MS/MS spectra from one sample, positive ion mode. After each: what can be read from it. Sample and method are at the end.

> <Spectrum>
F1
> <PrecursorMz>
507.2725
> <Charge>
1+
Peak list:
- 507.2723/100 <C29H40NaO6+ precursor>
- 359.1830/3 <C19H28NaO5+>
- 253.3108/1
Result: Composition C29H40NaO6+; not identified further. A better scan would help confirm this. Observed at 2.0 min. Energy setting: 30.

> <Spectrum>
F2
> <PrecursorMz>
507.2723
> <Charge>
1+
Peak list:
- 507.2722/100 <C29H40NaO6+ precursor>
- 359.1830/1 <C19H28NaO5+>
- 216.8416/1
Result: Composition C29H40NaO6+; not identified further. A better scan would help confirm this. Observed at 1.9 min. Energy setting: 30.
Candidates for C29H40O6 [M+Na]+, with the chance of each: CCCc1ccc(C2OC(C(O)CO)C3OC(c4ccc(CCC)cc4)OC(CCC)C3O2)cc1 (0.23) | not listed (0.77)

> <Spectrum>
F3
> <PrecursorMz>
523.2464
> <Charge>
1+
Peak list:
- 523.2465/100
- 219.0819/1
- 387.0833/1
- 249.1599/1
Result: Composition C29H40KO6+; not identified further. This ion alone may not settle the call. Observed at 1.9 min. Energy setting: 30.

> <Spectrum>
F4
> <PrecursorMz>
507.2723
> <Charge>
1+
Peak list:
- 507.2723/100 <C29H40NaO6+ precursor>
- 359.1837/3 <C19H28NaO5+>
- 126.8124/1
- 219.0698/1
Result: Tentative composition C29H40NaO6+. Observed at 2.0 min. Energy setting: 30.
Candidates for C29H40O6 [M+Na]+, with the chance of each: CCCc1ccc(C2OC(C(O)CO)C3OC(c4ccc(CCC)cc4)OC(CCC)C3O2)cc1 (0.13) | not listed (0.87)

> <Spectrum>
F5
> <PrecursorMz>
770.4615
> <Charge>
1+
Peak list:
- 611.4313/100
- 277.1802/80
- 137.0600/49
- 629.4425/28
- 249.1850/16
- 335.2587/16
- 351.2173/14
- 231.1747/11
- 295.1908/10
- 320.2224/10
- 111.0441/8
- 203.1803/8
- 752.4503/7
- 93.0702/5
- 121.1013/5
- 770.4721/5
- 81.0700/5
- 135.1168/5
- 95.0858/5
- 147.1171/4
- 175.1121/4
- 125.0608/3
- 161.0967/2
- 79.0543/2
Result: Losses from the precursor: C2H8NO4P to 629.4425. Small ions: 137.0600 C8H9O2+, 135.1168 C10H15+, 121.1013 C9H13+, 111.0441 C6H7O2+, 95.0858 C7H11+, 93.0702 C7H9+, 81.0700 C6H9+. No confident formula. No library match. Observed at 1.9 min. Energy setting: 30.

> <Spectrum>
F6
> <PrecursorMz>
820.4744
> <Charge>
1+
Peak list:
- 637.4081/100
- 761.3998/24 <C39H63NaO11P+>
- 86.0965/14 <C5H12N+>
- 820.4747/13 <C42H72NNaO11P+ precursor>
- 361.1985/7
- 321.1680/4
- 146.9822/3
- 212.9643/2
Result: Tentative composition C42H72NNaO11P+. Observed at 2.0 min. Energy setting: 30.

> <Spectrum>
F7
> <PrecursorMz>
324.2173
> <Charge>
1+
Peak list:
- 149.0235/100 <C8H5O3+>
- 205.0854/20
- 216.6745/9
- 216.6985/7
- 82.8116/4
- 90.3073/4
- 130.3357/4
- 77.2886/4
- 124.3894/4
- 73.7629/4
Result: Ion C18H30NO4+, likely [M+NH4]+ of C18H26O4; structure open. Likely class: Benzene and substituted derivatives. Observed at 1.9 min. Energy setting: 30.
Candidates for C18H26O4 [M+NH4]+, with the chance of each: 1-O-butyl 2-O-hexyl benzene-1,2-dicarboxylate, CCCCCCOC(=O)c1ccccc1C(=O)OCCCC (0.18) | not listed (0.82)

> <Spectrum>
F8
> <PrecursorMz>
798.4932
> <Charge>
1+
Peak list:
- 184.0736/100 <C5H15NO4P+>
- 798.4925/15 <C42H73NO11P+ precursor>
- 86.0966/9 <C5H12N+>
- 125.0000/5 <C2H6O4P+>
Result: Tentative composition C42H73NO11P+. Likely class: Glycerophospholipids. Observed at 2.0 min. Energy setting: 30.

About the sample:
Source: Arabidopsis thaliana
Instrument: Thermo Q Exactive HF hybrid Orbitrap
Material: plant tissue
Method: lipidomics, CSH C18, positive mode
Title: Arabidopsis Nit1 knockout metabolomics
